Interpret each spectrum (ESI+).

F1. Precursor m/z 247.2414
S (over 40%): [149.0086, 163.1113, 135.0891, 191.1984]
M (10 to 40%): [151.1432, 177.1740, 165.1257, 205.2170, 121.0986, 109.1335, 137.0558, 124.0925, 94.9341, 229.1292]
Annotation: The ion is C18H31+. A better scan would help confirm this. Much of the strong signal is not assigned to this ion. It comes off at 32.4 min.

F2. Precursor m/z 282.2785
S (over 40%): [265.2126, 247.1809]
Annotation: Best ion formula, uncertain: C18H36NO+. Much of the strong signal is not assigned to this ion. It comes off at 32.4 min.

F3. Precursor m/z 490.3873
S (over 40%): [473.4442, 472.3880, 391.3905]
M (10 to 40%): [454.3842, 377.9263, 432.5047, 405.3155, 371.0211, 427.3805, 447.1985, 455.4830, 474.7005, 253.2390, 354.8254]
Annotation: Best ion formula, uncertain: C30H52NO4+. It comes off at 32.5 min.

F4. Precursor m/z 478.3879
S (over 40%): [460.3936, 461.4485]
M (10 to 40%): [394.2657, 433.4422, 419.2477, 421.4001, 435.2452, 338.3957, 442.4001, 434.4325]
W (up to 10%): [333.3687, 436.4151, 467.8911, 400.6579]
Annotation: Best ion formula, uncertain: C29H52NO4+. Much of the strong signal is not assigned to this ion. It comes off at 32.5 min.

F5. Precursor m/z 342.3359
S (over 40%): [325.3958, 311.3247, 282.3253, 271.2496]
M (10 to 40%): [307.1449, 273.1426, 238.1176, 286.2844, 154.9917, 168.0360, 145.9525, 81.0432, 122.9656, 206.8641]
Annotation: Best ion formula, uncertain: C21H44NO2+. It comes off at 32.6 min.

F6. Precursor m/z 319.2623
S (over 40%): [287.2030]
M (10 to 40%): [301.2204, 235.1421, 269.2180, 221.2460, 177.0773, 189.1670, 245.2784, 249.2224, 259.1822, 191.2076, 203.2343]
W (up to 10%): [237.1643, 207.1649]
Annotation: The ion is C21H35O2+. A better scan would help confirm this. Much of the strong signal is not assigned to this ion. It comes off at 32.6 min.

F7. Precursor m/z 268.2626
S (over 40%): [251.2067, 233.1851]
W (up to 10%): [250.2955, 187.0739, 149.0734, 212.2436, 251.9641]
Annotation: The ion is C17H34NO+. A better scan would help confirm this. Much of the strong signal is not assigned to this ion. It comes off at 32.6 min.

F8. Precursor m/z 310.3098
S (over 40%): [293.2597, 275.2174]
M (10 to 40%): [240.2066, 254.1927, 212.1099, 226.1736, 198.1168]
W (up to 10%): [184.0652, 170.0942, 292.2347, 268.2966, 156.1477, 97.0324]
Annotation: Best ion formula, uncertain: C20H40NO+. Much of the strong signal is not assigned to this ion. It comes off at 32.9 min.

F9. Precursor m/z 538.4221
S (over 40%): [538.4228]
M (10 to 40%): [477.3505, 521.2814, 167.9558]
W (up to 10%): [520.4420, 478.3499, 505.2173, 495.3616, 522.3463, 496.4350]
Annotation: The ion is C28H61NO6P+. A better scan would help confirm this. It comes off at 33.0 min.

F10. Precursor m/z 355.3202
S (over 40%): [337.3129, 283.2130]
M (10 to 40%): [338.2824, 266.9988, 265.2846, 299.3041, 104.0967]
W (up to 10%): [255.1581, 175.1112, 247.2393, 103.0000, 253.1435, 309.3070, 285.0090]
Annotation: The ion is C22H43O3+. A better scan would help confirm this. It comes off at 33.1 min.

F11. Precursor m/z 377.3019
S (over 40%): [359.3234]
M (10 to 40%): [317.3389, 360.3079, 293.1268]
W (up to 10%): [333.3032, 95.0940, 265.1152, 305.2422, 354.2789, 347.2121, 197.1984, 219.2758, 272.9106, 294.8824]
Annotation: Best ion formula, uncertain: C20H37N6O+. A better scan would help confirm this. It comes off at 33.1 min.

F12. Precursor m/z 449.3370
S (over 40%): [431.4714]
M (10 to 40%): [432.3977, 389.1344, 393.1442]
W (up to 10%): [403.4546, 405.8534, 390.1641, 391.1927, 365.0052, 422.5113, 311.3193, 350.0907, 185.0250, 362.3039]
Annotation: Best ion formula, uncertain: C26H45N2O4+. A better scan would help confirm this. Much of the strong signal is not assigned to this ion. It comes off at 33.1 min.

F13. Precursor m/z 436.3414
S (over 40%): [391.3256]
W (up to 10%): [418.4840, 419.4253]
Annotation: Best ion formula, uncertain: C26H46NO4+. A better scan would help confirm this. Much of the strong signal is not assigned to this ion. It comes off at 33.2 min.

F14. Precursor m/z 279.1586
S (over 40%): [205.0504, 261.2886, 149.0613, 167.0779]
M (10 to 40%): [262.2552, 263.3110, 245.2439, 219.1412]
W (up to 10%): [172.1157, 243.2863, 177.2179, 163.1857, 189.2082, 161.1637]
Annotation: The ion is C16H23O4+. A better scan would help confirm this. Much of the strong signal is not assigned to this ion. It comes off at 33.2 min.

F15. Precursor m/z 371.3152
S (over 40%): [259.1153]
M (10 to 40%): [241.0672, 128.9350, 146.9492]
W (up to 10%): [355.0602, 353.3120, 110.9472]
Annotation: The ion is C22H43O4+. A better scan would help confirm this. Much of the strong signal is not assigned to this ion. It comes off at 33.2 min.

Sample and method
Species: Homo sapiens
Mass spectrometer: LTQ Orbitrap Velos
Preparation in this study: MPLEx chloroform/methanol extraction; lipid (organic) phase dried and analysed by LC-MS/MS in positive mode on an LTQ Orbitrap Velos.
Method: lipidomics, positive mode
Material: Calu-3 2B4 cells
Treatment: MERS-CoV delta4b mutant infection
Time: 3 hours
Project: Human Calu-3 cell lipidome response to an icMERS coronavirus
